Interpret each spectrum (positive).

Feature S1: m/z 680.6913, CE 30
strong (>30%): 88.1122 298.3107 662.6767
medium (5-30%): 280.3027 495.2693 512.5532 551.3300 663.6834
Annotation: Ion formula C44H90NO3+; adduct and structure open. This scan alone may not settle the call. The spectrum may be mixed. It comes off at 1204 s.

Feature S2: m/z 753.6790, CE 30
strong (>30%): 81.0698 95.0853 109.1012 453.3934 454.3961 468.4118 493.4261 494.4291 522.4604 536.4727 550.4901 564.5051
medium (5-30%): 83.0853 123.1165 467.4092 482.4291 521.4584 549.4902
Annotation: Ion formula C46H90NO6+; adduct and structure open. The selected precursor is its M+1 isotope peak. It comes off at 1206 s.

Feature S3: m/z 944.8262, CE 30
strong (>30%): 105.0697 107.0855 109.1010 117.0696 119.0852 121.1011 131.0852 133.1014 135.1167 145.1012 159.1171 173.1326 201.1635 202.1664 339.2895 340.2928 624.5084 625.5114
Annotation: Fragments with one fitting formula: 173.1326 C13H17+, 145.1012 C11H13+, 135.1167 C10H15+, 133.1014 C10H13+, 131.0852 C10H11+, 121.1011 C9H13+, 119.0852 C9H11+, 117.0696 C9H9+, 109.1010 C8H13+, 107.0855 C8H11+, 105.0697 C8H9+. No confident formula. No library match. The spectrum may be mixed. It comes off at 1205 s.

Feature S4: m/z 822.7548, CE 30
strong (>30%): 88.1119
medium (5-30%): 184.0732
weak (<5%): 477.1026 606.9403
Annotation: Best ion formula, uncertain: C51H100NO6+. Estimated probability 0.71. It comes off at 1207 s.

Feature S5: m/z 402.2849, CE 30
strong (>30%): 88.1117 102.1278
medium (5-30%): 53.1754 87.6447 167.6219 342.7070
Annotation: Best ion formula, uncertain: C21H40NO6+. Estimated probability 0.63. It comes off at 1203 s.
Annotated peaks: 88.1117 C5H14N+; 102.1278 C6H16N+

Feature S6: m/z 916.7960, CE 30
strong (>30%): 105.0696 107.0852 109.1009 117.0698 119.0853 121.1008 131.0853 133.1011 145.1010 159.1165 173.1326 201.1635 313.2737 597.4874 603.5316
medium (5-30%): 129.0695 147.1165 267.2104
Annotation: Best ion formula, uncertain: C57H106NO7+. Estimated probability 0.55. The spectrum may be mixed. It comes off at 1205 s.
Annotated peaks: 105.0696 C8H9+; 107.0852 C8H11+; 109.1009 C8H13+; 117.0698 C9H9+; 119.0853 C9H11+; 121.1008 C9H13+; 129.0695 C10H9+; 131.0853 C10H11+; 133.1011 C10H13+; 145.1010 C11H13+; 147.1165 C11H15+; 159.1165 C12H15+; 173.1326 C13H17+; 201.1635 C15H21+; 267.2104 C20H27+; 313.2737 C19H37O3+

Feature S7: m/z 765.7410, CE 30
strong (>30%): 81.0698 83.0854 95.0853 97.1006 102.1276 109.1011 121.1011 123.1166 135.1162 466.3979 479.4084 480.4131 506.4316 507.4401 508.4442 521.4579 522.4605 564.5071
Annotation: Fragments with one fitting formula: 135.1162 C10H15+, 123.1166 C9H15+, 121.1011 C9H13+, 109.1011 C8H13+, 102.1276 C6H16N+, 97.1006 C7H13+, 95.0853 C7H11+, 83.0854 C6H11+, 81.0698 C6H9+. No confident formula. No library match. The spectrum may be mixed. It comes off at 1204 s.

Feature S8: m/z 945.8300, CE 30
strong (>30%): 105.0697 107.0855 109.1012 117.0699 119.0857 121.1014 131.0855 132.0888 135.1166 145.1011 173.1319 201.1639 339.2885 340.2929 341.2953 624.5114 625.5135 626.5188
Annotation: Best ion formula, uncertain: C63H109O5+. Estimated probability 0.52. The spectrum may be mixed. It comes off at 1206 s.
Annotated peaks: 105.0697 C8H9+; 107.0855 C8H11+; 109.1012 C8H13+; 117.0699 C9H9+; 119.0857 C9H11+; 121.1014 C9H13+; 131.0855 C10H11+; 135.1166 C10H15+; 145.1011 C11H13+; 173.1319 C13H17+; 201.1639 C15H21+; 339.2885 C21H39O3+; 624.5114 C41H68O4+•

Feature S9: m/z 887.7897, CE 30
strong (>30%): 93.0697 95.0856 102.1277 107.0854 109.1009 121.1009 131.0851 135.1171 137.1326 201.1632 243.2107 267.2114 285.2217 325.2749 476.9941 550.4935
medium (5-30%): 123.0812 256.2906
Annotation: Ion formula C56H104NO6+; adduct and structure open. The selected precursor is its M+1 isotope peak. Estimated probability 0.95. It comes off at 1208 s.

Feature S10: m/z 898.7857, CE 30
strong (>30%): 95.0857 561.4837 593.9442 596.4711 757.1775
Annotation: Best ion formula, uncertain: C57H104NO6+. It comes off at 1207 s.

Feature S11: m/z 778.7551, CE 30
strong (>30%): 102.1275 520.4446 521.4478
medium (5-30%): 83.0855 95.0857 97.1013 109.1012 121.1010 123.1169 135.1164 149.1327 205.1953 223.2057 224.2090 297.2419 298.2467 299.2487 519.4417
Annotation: Fragments with one fitting formula: 149.1327 C11H17+, 135.1164 C10H15+, 123.1169 C9H15+, 121.1010 C9H13+, 109.1012 C8H13+, 102.1275 C6H16N+, 97.1013 C7H13+, 95.0857 C7H11+, 83.0855 C6H11+. No confident formula. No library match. It comes off at 1203 s.

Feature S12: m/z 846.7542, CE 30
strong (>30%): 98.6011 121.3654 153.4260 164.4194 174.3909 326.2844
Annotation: Best ion formula, uncertain: C53H100NO6+. This scan alone may not settle the call. It comes off at 1207 s.

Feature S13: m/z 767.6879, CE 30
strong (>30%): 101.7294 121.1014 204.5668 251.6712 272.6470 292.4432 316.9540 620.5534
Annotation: Ion formula C46H91N2O6+; adduct and structure open. This ion alone may not settle the call. Much of the strong signal is not assigned to this ion. It comes off at 1204 s.

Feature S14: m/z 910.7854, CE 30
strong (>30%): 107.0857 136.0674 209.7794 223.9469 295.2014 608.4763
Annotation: Best ion formula, uncertain: C58H104NO6+. It comes off at 1204 s.

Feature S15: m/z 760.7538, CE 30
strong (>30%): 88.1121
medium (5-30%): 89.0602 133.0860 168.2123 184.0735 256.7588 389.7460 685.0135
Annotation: Fragments with one fitting formula: 133.0860 C6H13O3+, 88.1121 C5H14N+. Possible markers: 133.0860 (polyethylene glycol unit). No confident formula. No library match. It comes off at 1204 s.

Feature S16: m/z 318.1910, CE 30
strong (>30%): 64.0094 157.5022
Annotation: Best ion formula, uncertain: C15H28NO6+. This scan alone may not settle the call. Much of the strong signal is not assigned to this ion. It comes off at 1203 s.

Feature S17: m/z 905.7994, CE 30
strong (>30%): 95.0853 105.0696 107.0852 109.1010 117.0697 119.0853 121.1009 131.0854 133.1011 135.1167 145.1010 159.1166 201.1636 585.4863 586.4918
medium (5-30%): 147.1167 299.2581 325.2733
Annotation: Ion formula C56H106NO7+; adduct and structure open. The selected precursor is its M+1 isotope peak. Estimated probability 0.93. The spectrum may be mixed. It comes off at 1205 s.

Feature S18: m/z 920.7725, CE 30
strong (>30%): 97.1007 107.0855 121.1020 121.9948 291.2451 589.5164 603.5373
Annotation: Ion formula C59H102NO6+; adduct and structure open. This scan alone may not settle the call. Estimated probability 0.96. It comes off at 1203 s.
Annotated peaks: 97.1007 C7H13+; 107.0855 C8H11+; 589.5164 C38H69O4+; 603.5373 C42H69NO+•

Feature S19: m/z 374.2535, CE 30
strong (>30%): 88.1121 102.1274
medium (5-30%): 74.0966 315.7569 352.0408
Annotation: Best ion formula, uncertain: C19H36NO6+. Estimated probability 0.57. It comes off at 1203 s.
Annotated peaks: 74.0966 C4H12N+; 88.1121 C5H14N+; 102.1274 C6H16N+

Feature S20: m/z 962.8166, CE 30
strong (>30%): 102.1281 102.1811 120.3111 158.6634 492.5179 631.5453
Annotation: Best ion formula, uncertain: C62H108NO6+. It comes off at 1207 s.

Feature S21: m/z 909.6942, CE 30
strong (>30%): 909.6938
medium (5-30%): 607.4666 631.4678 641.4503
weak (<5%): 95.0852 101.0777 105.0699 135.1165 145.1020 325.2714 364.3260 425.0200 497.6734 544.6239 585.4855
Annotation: Ion formula C58H94NaO6+; adduct and structure open. This ion alone may not settle the call. The spectrum may be mixed. It comes off at 1207 s.

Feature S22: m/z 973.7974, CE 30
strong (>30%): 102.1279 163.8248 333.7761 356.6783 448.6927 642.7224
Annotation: Best ion formula, uncertain: C62H105N2O6+. This ion alone may not settle the call. It comes off at 1207 s.

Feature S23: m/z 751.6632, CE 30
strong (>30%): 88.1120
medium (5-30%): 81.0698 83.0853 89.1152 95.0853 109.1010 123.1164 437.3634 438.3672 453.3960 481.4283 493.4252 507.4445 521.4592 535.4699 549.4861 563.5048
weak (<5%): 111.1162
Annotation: Ion formula C46H88NO6+; adduct and structure open. Likely class: Glycerolipids. The selected precursor is its M+1 isotope peak. Estimated probability 0.95. The spectrum may be mixed. It comes off at 1204 s.

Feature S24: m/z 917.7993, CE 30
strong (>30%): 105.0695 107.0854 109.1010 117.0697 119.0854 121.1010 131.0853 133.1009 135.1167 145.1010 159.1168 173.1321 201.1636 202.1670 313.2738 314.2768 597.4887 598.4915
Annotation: Best ion formula, uncertain: C57H106NO7+. The spectrum may be mixed. It comes off at 1207 s.

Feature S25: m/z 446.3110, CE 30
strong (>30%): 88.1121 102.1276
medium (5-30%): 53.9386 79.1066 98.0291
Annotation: Formula candidates: C23H44NO7+ (score 0.65, explains 65%). Under C23H44NO7+: fragments: 102.1276 C6H16N+, 88.1121 C5H14N+. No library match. It comes off at 1206 s.

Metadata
Instrument: Thermo Orbitrap ID-X Tribrid
Method: positive mode lipidomics, C18
Run type: pooled QC
Run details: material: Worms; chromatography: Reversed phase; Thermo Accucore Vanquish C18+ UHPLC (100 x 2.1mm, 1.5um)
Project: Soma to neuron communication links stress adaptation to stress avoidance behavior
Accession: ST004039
